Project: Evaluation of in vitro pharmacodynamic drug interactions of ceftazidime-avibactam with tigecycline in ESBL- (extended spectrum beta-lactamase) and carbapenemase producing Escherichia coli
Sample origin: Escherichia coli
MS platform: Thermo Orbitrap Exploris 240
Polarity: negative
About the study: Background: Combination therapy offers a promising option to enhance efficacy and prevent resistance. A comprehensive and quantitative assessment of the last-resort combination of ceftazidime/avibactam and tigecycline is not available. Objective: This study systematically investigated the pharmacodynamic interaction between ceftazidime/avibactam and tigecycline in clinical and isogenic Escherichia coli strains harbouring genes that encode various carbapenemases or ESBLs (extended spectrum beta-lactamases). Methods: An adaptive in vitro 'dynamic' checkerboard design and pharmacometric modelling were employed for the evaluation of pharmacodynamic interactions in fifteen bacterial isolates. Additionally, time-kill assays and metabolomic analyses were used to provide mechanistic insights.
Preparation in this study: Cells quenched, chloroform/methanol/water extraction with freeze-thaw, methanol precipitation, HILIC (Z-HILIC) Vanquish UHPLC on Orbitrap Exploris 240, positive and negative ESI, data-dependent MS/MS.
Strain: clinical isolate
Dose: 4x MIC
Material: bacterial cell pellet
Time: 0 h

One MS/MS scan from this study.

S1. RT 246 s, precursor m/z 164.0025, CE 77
51.0034 (I=2407)
72.0094 (I=3747) [C2H2NO2-]
79.9575 (I=3781)
80.9653 (I=3017) [HO3S-]
100.0406 (I=2085) [C4H6NO2-]
147.0453 (I=7470)
164.0033 (I=9999) [C4H6NO4S- precursor]
Annotation: Tentative composition C4H6NO4S-. Confidence 0.57. The spectrum may be mixed.
Candidates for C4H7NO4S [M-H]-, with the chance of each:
0.21 3-isocyanatopropane-1-sulfonic acid, O=C=NCCCS(=O)(=O)O
0.11 (prop-2-enoylamino)methanesulfonic acid, C=CC(=O)NCS(=O)(=O)O
0.05 2-oxopyrrolidine-3-sulfonic acid, O=C1NCCC1S(=O)(=O)O
0.04 5-oxopyrrolidine-2-sulfonic acid, O=C1CCC(S(=O)(=O)O)N1
0.59 not listed
